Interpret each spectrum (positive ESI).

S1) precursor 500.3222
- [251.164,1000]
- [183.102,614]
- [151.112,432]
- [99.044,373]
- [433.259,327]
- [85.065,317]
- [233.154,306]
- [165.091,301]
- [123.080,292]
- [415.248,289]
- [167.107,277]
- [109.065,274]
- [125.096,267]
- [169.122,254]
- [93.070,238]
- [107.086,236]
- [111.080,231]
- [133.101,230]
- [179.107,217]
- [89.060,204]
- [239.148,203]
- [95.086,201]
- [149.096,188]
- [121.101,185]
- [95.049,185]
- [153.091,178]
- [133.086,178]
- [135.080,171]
Likely formula C26H42O8 ([M+NH4]+, ion C26H46NO8+). Retention 9.5 min.
Peaks: m/z 433.259 C25H37O6+; m/z 415.248 C25H35O5+; m/z 251.164 C15H23O3+; m/z 239.148 C10H23O6+; m/z 233.154 C15H21O2+; m/z 183.102 C10H15O3+; m/z 179.107 C11H15O2+; m/z 169.122 C10H17O2+; m/z 151.112 C10H15O+; m/z 111.080 C7H11O+; m/z 109.065 C7H9O+; m/z 107.086 C8H11+; m/z 99.044 C5H7O2+; m/z 95.086 C7H11+; m/z 95.049 C6H7O+; m/z 93.070 C7H9+; m/z 89.060 C4H9O2+; m/z 85.065 C5H9O+

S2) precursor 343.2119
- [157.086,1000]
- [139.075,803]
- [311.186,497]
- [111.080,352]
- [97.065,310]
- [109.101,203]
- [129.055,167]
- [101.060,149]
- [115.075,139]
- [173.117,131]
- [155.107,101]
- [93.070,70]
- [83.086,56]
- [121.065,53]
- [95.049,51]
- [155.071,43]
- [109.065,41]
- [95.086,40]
Likely formula C18H30O6 ([M+H]+, ion C18H31O6+). Retention 9.7 min.
Peaks: m/z 311.186 C17H27O5+; m/z 173.117 C9H17O3+; m/z 157.086 C8H13O3+; m/z 155.107 C9H15O2+; m/z 155.071 C8H11O3+; m/z 129.055 C6H9O3+; m/z 121.065 C8H9O+; m/z 115.075 C6H11O2+; m/z 111.080 C7H11O+; m/z 109.101 C8H13+; m/z 109.065 C7H9O+; m/z 101.060 C5H9O2+; m/z 97.065 C6H9O+; m/z 95.086 C7H11+; m/z 95.049 C6H7O+; m/z 93.070 C7H9+; m/z 83.086 C6H11+

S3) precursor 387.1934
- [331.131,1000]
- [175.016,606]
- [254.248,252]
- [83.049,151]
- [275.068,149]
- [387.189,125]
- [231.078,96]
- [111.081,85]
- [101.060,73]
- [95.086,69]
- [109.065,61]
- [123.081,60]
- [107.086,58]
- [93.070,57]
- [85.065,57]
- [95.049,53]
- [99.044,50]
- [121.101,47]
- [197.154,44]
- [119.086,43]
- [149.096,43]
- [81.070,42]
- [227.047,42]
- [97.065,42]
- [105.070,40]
Likely formula C21H26N2O5 ([M+H]+, ion C21H27N2O5+). Retention 9.6 min.

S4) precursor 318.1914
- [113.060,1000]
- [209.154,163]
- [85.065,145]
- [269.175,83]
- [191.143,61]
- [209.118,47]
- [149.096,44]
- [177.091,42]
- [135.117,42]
Likely formula C15H24O6 ([M+NH4]+, ion C15H28NO6+). This scan alone may not settle the call. Retention 9.6 min.
Peaks: m/z 209.154 C13H21O2+; m/z 209.118 C12H17O3+; m/z 191.143 C13H19O+; m/z 135.117 C10H15+; m/z 113.060 C6H9O2+; m/z 85.065 C5H9O+

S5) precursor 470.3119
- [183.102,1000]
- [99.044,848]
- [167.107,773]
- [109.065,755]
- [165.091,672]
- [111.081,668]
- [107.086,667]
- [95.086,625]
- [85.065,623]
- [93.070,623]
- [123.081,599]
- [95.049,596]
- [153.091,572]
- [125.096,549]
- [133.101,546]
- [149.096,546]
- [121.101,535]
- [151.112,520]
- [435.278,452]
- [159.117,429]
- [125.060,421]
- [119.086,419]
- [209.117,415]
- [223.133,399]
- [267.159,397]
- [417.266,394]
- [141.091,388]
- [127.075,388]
Likely formula C25H40O7 ([M+NH4]+, ion C25H44NO7+). Retention 9.6 min.
Peaks: m/z 267.159 C15H23O4+; m/z 223.133 C13H19O3+; m/z 209.117 C12H17O3+; m/z 183.102 C10H15O3+; m/z 159.117 C12H15+; m/z 151.112 C10H15O+; m/z 141.091 C8H13O2+; m/z 119.086 C9H11+; m/z 111.081 C7H11O+; m/z 109.065 C7H9O+; m/z 107.086 C8H11+; m/z 99.044 C5H7O2+; m/z 95.086 C7H11+; m/z 95.049 C6H7O+; m/z 93.070 C7H9+; m/z 85.065 C5H9O+

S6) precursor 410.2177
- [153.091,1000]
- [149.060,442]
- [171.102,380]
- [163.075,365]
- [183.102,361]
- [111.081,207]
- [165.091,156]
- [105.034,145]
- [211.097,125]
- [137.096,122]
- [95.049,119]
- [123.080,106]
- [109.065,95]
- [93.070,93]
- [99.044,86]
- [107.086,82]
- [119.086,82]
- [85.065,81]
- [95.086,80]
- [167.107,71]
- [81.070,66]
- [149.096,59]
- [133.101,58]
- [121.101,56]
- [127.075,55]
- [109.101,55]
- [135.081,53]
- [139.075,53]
Likely formula C21H28O7 ([M+NH4]+, ion C21H32NO7+). Retention 9.6 min.
Peaks: m/z 211.097 C11H15O4+; m/z 183.102 C10H15O3+; m/z 171.102 C9H15O3+; m/z 163.075 C10H11O2+; m/z 149.060 C9H9O2+; m/z 137.096 C9H13O+; m/z 119.086 C9H11+; m/z 111.081 C7H11O+; m/z 109.101 C8H13+; m/z 109.065 C7H9O+; m/z 107.086 C8H11+; m/z 105.034 C7H5O+; m/z 99.044 C5H7O2+; m/z 95.086 C7H11+; m/z 95.049 C6H7O+; m/z 93.070 C7H9+; m/z 85.065 C5H9O+; m/z 81.070 C6H9+

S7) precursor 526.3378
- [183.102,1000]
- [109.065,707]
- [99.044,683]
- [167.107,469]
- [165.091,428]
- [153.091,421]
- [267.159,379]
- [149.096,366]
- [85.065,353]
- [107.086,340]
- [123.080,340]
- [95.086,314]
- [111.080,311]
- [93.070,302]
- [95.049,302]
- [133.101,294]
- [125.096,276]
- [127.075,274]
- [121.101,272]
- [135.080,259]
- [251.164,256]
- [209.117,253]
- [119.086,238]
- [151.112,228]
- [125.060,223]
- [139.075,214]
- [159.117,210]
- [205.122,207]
Likely formula C28H44O8 ([M+NH4]+, ion C28H48NO8+). Retention 9.6 min.
Peaks: m/z 267.159 C15H23O4+; m/z 251.164 C15H23O3+; m/z 209.117 C12H17O3+; m/z 205.122 C13H17O2+; m/z 183.102 C10H15O3+; m/z 159.117 C12H15+; m/z 151.112 C10H15O+; m/z 119.086 C9H11+; m/z 111.080 C7H11O+; m/z 109.065 C7H9O+; m/z 107.086 C8H11+; m/z 99.044 C5H7O2+; m/z 95.086 C7H11+; m/z 95.049 C6H7O+; m/z 93.070 C7H9+; m/z 85.065 C5H9O+

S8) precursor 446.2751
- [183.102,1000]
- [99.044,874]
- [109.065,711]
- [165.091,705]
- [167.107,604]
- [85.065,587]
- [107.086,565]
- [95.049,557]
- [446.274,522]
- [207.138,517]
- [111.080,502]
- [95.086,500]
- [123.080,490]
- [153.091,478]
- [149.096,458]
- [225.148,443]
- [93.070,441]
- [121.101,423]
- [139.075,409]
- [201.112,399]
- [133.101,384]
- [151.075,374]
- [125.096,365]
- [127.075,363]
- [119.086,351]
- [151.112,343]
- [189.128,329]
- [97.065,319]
Likely formula C22H36O8 ([M+NH4]+, ion C22H40NO8+). Retention 9.6 min.
Peaks: m/z 446.274 precursor; m/z 225.148 C13H21O3+; m/z 207.138 C13H19O2+; m/z 201.112 C10H17O4+; m/z 189.128 C13H17O+; m/z 183.102 C10H15O3+; m/z 151.112 C10H15O+; m/z 151.075 C9H11O2+; m/z 119.086 C9H11+; m/z 111.080 C7H11O+; m/z 109.065 C7H9O+; m/z 107.086 C8H11+; m/z 99.044 C5H7O2+; m/z 97.065 C6H9O+; m/z 95.086 C7H11+; m/z 95.049 C6H7O+; m/z 93.070 C7H9+; m/z 85.065 C5H9O+

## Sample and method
Source given for the study: environmental samples
MS platform: Q Exactive
Study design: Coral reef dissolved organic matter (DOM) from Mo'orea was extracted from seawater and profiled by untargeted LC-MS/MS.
Method: Q Exactive LC-MS/MS, PPL extract
Material: seawater DOM (PPL extract)
Setting: coral reef, Mo'orea
Data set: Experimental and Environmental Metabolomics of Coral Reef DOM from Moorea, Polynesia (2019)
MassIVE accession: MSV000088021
